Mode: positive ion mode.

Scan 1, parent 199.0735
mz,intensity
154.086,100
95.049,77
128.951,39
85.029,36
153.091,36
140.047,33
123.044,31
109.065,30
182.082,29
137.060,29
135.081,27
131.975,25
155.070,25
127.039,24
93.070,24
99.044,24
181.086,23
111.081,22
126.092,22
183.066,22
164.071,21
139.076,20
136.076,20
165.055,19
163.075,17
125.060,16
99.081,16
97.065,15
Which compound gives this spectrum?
Fragments with one fitting formula: 137.060 C8H9O2+, 136.076 C8H10NO+, 135.081 C9H11O+, 127.039 C6H7O3+, 125.060 C7H9O2+, 123.044 C7H7O2+, 111.081 C7H11O+, 109.065 C7H9O+, 99.044 C5H7O2+, 97.065 C6H9O+, 95.049 C6H7O+, 93.070 C7H9+, 85.029 C4H5O2+. Possible markers: 136.076 (tyrosine immonium). Elutes at 58 s.

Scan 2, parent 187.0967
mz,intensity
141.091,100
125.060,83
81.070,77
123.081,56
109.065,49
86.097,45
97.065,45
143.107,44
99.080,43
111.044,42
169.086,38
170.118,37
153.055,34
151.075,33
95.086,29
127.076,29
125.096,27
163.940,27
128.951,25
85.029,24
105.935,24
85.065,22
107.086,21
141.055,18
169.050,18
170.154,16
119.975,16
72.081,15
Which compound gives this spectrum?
Mass differences fit H2O to 169.086, CO2 to 143.107, CH2O2 to 141.091, CH2O2 + H2O to 123.081. Fragments with one fitting formula: 143.107 C8H15O2+, 141.091 C8H13O2+, 141.055 C7H9O3+, 127.076 C7H11O2+, 125.096 C8H13O+, 125.060 C7H9O2+, 123.081 C8H11O+, 111.044 C6H7O2+, 109.065 C7H9O+, 107.086 C8H11+, 99.080 C6H11O+, 97.065 C6H9O+, 95.086 C7H11+, 85.065 C5H9O+, 85.029 C4H5O2+, 81.070 C6H9+. Elutes at 58 s.

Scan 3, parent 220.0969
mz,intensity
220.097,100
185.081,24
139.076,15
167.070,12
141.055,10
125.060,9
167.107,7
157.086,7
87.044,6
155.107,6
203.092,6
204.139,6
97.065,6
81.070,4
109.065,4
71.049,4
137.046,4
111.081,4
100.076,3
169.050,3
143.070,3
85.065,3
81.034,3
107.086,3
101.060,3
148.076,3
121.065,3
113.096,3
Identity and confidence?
Composition C12H14NO3+; not identified further. A better scan would help confirm this. Estimated probability 0.95. Elutes at 56 s.
Annotated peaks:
  220.097: C12H14NO3+ (precursor)
  167.070: C9H11O3+ (C3H3N lost)
  148.076: C9H10NO+ (C3H4O2 lost)
  143.070: C7H11O3+ (C5H3N lost)
  141.055: C7H9O3+ (C5H5N lost)
  139.076: C8H11O2+ (C4H3NO lost)
  125.060: C7H9O2+ (C5H5NO lost)
  121.065: C8H9O+ (C4H5NO2 lost)
  111.081: C7H11O+ (C5H3NO2 lost)
  109.065: C7H9O+ (C5H5NO2 lost)
  107.086: C8H11+ (C4H3NO3 lost)
  101.060: C5H9O2+ (C7H5NO lost)
  100.076: C5H10NO+ (C7H4O2 lost)
  97.065: C6H9O+ (C6H5NO2 lost)
  87.044: C4H7O2+ (C8H7NO lost)
  85.065: C5H9O+ (C7H5NO2 lost)
  81.070: C6H9+ (C6H5NO3 lost)
  81.034: C5H5O+ (C7H9NO2 lost)
  71.049: C4H7O+ (C8H7NO2 lost)

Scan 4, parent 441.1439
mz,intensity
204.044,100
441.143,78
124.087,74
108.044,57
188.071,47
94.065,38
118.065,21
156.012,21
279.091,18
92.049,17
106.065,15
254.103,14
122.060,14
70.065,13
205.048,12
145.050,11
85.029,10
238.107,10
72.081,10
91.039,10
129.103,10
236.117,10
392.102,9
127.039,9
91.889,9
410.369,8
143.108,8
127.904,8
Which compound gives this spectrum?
Tentatively Cc1cc(C)nc(NS(=O)(=O)c2ccc(NC3OC(CO)C(O)C(O)C3O)cc2)n1 (C18H24N4O7S, [M+H]+). Estimated probability 0.69. Elutes at 61 s.
Annotated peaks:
  441.143: C18H25N4O7S+ (precursor)
  279.091: C12H15N4O2S+ (C6H10O5 lost)
  254.103: C12H16NO5+ (C6H9N3O2S lost)
  238.107: C12H16NO4+
  188.071: C11H10NO2+
  156.012: C6H6NO2S+
  145.050: C6H9O4+
  129.103: C6H13N2O+
  127.039: C6H7O3+
  124.087: C6H10N3+
  122.060: C7H8NO+
  118.065: C8H8N+
  108.044: C6H6NO+
  106.065: C7H8N+
  94.065: C6H8N+
  92.049: C6H6N+
  91.039: C3H7O3+
  85.029: C4H5O2+
  72.081: C4H10N+
  70.065: C4H8N+
Candidates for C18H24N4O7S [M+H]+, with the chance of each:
  Cc1cc(C)nc(NS(=O)(=O)c2ccc(NC3OC(CO)C(O)C(O)C3O)cc2)n1 (0.69)
  something else (0.31)

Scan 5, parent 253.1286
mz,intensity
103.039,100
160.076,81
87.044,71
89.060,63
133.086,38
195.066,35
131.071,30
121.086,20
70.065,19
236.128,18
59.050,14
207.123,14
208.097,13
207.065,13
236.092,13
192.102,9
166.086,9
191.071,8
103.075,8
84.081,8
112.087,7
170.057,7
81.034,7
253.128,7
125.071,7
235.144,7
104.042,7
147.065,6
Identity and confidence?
Mass differences fit CH2O2 to 207.123, C5H8O4 to 121.086. Fragments with one fitting formula: 147.065 C6H11O4+, 133.086 C6H13O3+, 131.071 C6H11O3+, 125.071 C6H9N2O+, 121.086 C5H13O3+, 112.087 C5H10N3+, 103.075 C5H11O2+, 103.039 C4H7O3+, 89.060 C4H9O2+, 87.044 C4H7O2+, 84.081 C5H10N+, 70.065 C4H8N+, 59.050 C3H7O+. Possible markers: 133.086 (polyethylene glycol unit), 89.060 (polyethylene glycol unit), 70.065 (proline immonium). Elutes at 61 s.

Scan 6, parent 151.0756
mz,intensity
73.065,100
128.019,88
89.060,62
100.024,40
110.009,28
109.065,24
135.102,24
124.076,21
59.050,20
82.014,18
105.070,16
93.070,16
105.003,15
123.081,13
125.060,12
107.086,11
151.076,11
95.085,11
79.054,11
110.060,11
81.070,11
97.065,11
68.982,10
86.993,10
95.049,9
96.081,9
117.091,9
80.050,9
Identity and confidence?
C9H11O2+; most likely C9H10O2 as [M+H]+. No structure assigned. Elutes at 54 s.

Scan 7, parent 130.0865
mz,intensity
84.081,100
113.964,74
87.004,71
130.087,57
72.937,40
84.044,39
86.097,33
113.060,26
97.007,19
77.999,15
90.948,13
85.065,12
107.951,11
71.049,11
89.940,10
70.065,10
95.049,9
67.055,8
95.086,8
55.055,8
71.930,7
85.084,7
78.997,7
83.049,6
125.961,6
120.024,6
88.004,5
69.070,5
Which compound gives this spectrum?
C6H12NO2+; most likely C6H11NO2 as [M+H]+. No structure assigned. Elutes at 60 s.

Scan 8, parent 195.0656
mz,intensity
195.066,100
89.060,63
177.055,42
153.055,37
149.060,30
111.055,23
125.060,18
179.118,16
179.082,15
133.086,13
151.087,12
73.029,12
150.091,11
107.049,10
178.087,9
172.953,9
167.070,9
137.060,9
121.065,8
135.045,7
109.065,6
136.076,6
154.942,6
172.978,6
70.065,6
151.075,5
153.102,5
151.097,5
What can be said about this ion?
Composition C10H11O4+; not identified further. Estimated probability 0.98. Elutes at 57 s.
Annotated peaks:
  195.066: C10H11O4+ (precursor)
  177.055: C10H9O3+ (H2O lost)
  167.070: C9H11O3+ (CO lost)
  153.055: C8H9O3+ (C2H2O lost)
  151.075: C9H11O2+ (CO2 lost)
  149.060: C9H9O2+ (CH2O2 lost)
  137.060: C8H9O2+ (C2H2O2 lost)
  135.045: C8H7O2+ (C2H4O2 lost)
  125.060: C7H9O2+ (C3H2O2 lost)
  121.065: C8H9O+ (C2H2O3 lost)
  109.065: C7H9O+ (C3H2O3 lost)
  107.049: C7H7O+ (C3H4O3 lost)
  73.029: C3H5O2+ (C7H6O2 lost)

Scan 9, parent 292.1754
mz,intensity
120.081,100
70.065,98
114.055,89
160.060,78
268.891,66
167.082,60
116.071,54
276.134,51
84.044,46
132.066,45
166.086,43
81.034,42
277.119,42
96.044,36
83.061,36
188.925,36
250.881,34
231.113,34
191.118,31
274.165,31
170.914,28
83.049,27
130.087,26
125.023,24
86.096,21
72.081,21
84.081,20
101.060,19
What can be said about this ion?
Ion formula probably C13H26NO6+. A better scan would help confirm this. Estimated probability 0.81. Elutes at 56 s.
Annotated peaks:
  274.165: C13H24NO5+ (H2O lost)
  160.060: C6H10NO4+ (C7H16O2 lost)
  132.066: C5H10NO3+ (C8H16O3 lost)
  130.087: C6H12NO2+ (C7H14O4 lost)
  125.023: C6H5O3+ (C7H21NO3 lost)
  120.081: C8H10N+ (C5H16O6 lost)
  116.071: C5H10NO2+ (C8H16O4 lost)
  114.055: C5H8NO2+ (C8H18O4 lost)
  101.060: C5H9O2+ (C8H17NO4 lost)
  96.044: C5H6NO+ (C8H20O5 lost)
  86.096: C5H12N+
  84.081: C5H10N+
  84.044: C4H6NO+
  83.049: C5H7O+
  81.034: C5H5O+
  72.081: C4H10N+
  70.065: C4H8N+
Candidates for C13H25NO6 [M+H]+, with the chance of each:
  CC(C)CCOCCOCCN(CC(=O)O)CC(=O)O (0.11)
  something else (0.89)

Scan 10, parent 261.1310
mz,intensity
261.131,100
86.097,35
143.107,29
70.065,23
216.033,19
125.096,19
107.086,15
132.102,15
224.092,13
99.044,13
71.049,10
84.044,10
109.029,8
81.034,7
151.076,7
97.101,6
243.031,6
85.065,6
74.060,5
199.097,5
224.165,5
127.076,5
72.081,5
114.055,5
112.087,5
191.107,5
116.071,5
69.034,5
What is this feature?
Fragments with one fitting formula: 132.102 C6H14NO2+, 125.096 C8H13O+, 116.071 C5H10NO2+, 114.055 C5H8NO2+, 112.087 C5H10N3+, 107.086 C8H11+, 97.101 C7H13+, 86.097 C5H12N+, 85.065 C5H9O+, 84.044 C4H6NO+, 81.034 C5H5O+, 74.060 C3H8NO+, 72.081 C4H10N+, 71.049 C4H7O+, 70.065 C4H8N+, 69.034 C4H5O+. Possible markers: 86.097 (leucine or isoleucine immonium), 84.044 (glutamate or glutamine fragment), 70.065 (proline immonium). Elutes at 60 s.

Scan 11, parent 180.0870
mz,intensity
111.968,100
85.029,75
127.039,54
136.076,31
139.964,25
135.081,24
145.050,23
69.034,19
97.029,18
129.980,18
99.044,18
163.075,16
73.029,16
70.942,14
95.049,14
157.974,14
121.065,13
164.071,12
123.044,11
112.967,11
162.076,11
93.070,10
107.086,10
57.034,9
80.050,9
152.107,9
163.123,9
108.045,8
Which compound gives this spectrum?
C6H14NO5+; most likely C6H10O5 as [M+NH4]+. No structure assigned. Elutes at 57 s.

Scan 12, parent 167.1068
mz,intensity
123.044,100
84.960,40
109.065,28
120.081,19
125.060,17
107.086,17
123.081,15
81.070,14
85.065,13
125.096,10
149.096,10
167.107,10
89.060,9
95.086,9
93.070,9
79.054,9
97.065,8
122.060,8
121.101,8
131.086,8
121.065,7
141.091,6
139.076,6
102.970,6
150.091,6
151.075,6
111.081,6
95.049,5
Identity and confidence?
Mass differences fit C2H2O to 125.096, C3H6 to 125.060, C2H4O2 to 107.086. Fragments with one fitting formula: 149.096 C10H13O+, 141.091 C8H13O2+, 139.076 C8H11O2+, 125.096 C8H13O+, 125.060 C7H9O2+, 123.081 C8H11O+, 123.044 C7H7O2+, 122.060 C7H8NO+, 121.101 C9H13+, 121.065 C8H9O+, 120.081 C8H10N+, 111.081 C7H11O+, 109.065 C7H9O+, 107.086 C8H11+, 97.065 C6H9O+, 95.086 C7H11+, 93.070 C7H9+, 89.060 C4H9O2+, 85.065 C5H9O+, 81.070 C6H9+, 79.054 C6H7+. Possible markers: 120.081 (phenylalanine immonium). Elutes at 55 s.

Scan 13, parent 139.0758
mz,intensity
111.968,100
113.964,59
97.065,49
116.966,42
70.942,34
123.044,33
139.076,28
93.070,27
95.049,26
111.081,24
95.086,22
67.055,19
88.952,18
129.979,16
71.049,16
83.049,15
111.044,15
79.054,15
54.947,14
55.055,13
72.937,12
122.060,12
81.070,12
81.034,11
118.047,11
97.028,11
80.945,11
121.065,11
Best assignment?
Ion formula probably C8H11O2+. A better scan would help confirm this. Elutes at 56 s.

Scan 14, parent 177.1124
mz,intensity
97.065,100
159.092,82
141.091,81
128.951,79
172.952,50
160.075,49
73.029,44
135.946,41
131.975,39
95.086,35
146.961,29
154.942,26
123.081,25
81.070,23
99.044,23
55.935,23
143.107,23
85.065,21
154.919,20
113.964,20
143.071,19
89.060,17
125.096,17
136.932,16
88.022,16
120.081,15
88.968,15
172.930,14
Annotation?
Mass differences fit 2 H2O to 141.091, 3 H2O to 123.081. Fragments with one fitting formula: 143.107 C8H15O2+, 125.096 C8H13O+, 120.081 C8H10N+, 89.060 C4H9O2+, 85.065 C5H9O+, 73.029 C3H5O2+. Possible markers: 89.060 (polyethylene glycol unit). Elutes at 55 s.

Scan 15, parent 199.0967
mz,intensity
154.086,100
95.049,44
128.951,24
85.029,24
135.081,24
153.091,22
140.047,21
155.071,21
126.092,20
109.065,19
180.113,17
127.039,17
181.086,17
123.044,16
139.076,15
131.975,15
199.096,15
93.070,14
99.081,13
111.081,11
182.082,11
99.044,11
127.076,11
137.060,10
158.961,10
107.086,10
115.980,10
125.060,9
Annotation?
C10H15O4+; most likely C10H14O4 as [M+H]+. No structure assigned. Estimated probability 0.78. Elutes at 62 s.
Annotated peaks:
  199.096: C10H15O4+ (precursor)
  181.086: C10H13O3+ (H2O lost)
  155.071: C8H11O3+ (C2H4O lost)
  153.091: C9H13O2+ (CH2O2 lost)
  140.047: C7H8O3+•
  139.076: C8H11O2+ (C2H4O2 lost)
  137.060: C8H9O2+ (C2H6O2 lost)
  135.081: C9H11O+ (CH2O2 + H2O lost)
  127.076: C7H11O2+ (C3H4O2 lost)
  127.039: C6H7O3+ (C4H8O lost)
  125.060: C7H9O2+ (C3H6O2 lost)
  123.044: C7H7O2+ (C3H8O2 lost)
  111.081: C7H11O+ (C3H4O3 lost)
  109.065: C7H9O+ (C3H6O3 lost)
  107.086: C8H11+ (C2H4O4 lost)
  99.081: C6H11O+ (C4H4O3 lost)
  99.044: C5H7O2+ (C5H8O2 lost)
  95.049: C6H7O+ (C4H8O3 lost)
  93.070: C7H9+ (C3H6O4 lost)
  85.029: C4H5O2+ (C6H10O2 lost)

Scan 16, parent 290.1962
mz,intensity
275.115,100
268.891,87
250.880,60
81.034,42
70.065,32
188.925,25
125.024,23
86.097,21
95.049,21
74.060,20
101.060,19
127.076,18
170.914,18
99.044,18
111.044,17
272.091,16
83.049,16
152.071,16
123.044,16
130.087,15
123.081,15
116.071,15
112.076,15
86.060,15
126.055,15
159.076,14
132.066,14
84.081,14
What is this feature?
Ion formula probably C14H28NO5+. A better scan would help confirm this. Estimated probability 0.81. Elutes at 61 s.
Annotated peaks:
  152.071: C8H10NO2+ (C6H18O3 lost)
  132.066: C5H10NO3+ (C9H18O2 lost)
  130.087: C6H12NO2+ (C8H16O3 lost)
  127.076: C7H11O2+ (C7H17NO3 lost)
  126.055: C6H8NO2+ (C8H20O3 lost)
  125.024: C6H5O3+ (C8H23NO2 lost)
  123.081: C8H11O+ (C6H17NO4 lost)
  123.044: C7H7O2+ (C7H21NO3 lost)
  116.071: C5H10NO2+ (C9H18O3 lost)
  112.076: C6H10NO+ (C8H18O4 lost)
  111.044: C6H7O2+ (C8H21NO3 lost)
  101.060: C5H9O2+ (C9H19NO3 lost)
  99.044: C5H7O2+ (C9H21NO3 lost)
  95.049: C6H7O+ (C8H21NO4 lost)
  86.097: C5H12N+
  86.060: C4H8NO+
  84.081: C5H10N+
  83.049: C5H7O+
  81.034: C5H5O+
  74.060: C3H8NO+
  70.065: C4H8N+

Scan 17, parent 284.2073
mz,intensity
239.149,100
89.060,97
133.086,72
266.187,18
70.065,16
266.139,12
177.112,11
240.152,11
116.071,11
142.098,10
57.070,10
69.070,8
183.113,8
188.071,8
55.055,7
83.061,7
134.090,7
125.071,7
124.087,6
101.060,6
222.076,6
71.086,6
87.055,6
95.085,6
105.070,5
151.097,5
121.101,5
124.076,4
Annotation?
Ion formula probably C12H30NO6+. Estimated probability 0.65. Elutes at 55 s.
Annotated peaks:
  239.149: C10H23O6+ (C2H7N lost)
  151.097: C6H15O4+ (C6H15NO2 lost)
  133.086: C6H13O3+ (C6H17NO3 lost)
  121.101: C9H13+ (C3H17NO6 lost)
  105.070: C8H9+ (C4H21NO6 lost)
  101.060: C5H9O2+ (C7H21NO4 lost)
  95.085: C7H11+ (C5H19NO6 lost)
  89.060: C4H9O2+ (C8H21NO4 lost)
  71.086: C5H11+
  69.070: C5H9+
  57.070: C4H9+
  55.055: C4H7+

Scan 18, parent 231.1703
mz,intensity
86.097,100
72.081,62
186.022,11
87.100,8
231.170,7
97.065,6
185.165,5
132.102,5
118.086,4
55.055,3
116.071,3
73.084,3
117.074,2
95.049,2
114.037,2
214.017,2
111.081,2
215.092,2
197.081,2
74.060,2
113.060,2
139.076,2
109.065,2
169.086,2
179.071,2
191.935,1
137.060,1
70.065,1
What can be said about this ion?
[M+H]+ of C11H22N2O3; a weak lead is ValylIsoleucine, CCC(C)C(NC(=O)C(N)C(C)C)C(=O)O or something close to it. Class: Carboxylic acids and derivatives. Estimated probability 0.53. Elutes at 62 s.
Annotated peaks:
  231.170: C11H23N2O3+ (precursor)
  185.165: C10H21N2O+ (CH2O2 lost)
  132.102: C6H14NO2+ (C5H9NO lost)
  97.065: C6H9O+ (C5H14N2O2 lost)
  86.097: C5H12N+ (C6H11NO3 lost)
  72.081: C4H10N+ (C7H13NO3 lost)

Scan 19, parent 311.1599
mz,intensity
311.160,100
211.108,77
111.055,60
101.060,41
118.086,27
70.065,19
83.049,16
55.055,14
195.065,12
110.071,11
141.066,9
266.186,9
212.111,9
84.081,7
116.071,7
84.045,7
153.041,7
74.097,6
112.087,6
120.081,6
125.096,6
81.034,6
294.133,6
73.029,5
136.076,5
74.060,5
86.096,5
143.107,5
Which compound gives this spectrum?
Ion formula probably C15H23N2O5+. The call may need more than this one scan. Estimated probability 0.75. Elutes at 62 s.
Annotated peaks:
  311.160: C15H23N2O5+ (precursor)
  294.133: C15H20NO5+ (NH3 lost)
  211.108: C10H15N2O3+ (C5H8O2 lost)
  195.065: C10H11O4+ (C5H12N2O lost)
  143.107: C8H15O2+ (C7H8N2O3 lost)
  141.066: C6H9N2O2+ (C9H14O3 lost)
  136.076: C8H10NO+ (C7H13NO4 lost)
  125.096: C8H13O+ (C7H10N2O4 lost)
  120.081: C8H10N+ (C7H13NO5 lost)
  118.086: C5H12NO2+ (C10H11NO3 lost)
  116.071: C5H10NO2+ (C10H13NO3 lost)
  111.055: C5H7N2O+
  101.060: C5H9O2+
  86.096: C5H12N+
  84.081: C5H10N+
  84.045: C4H6NO+
  83.049: C5H7O+
  81.034: C5H5O+
  74.097: C4H12N+
  74.060: C3H8NO+
  73.029: C3H5O2+
  70.065: C4H8N+
  55.055: C4H7+

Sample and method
Species: Homo sapiens
Acquired on: Q Exactive
Study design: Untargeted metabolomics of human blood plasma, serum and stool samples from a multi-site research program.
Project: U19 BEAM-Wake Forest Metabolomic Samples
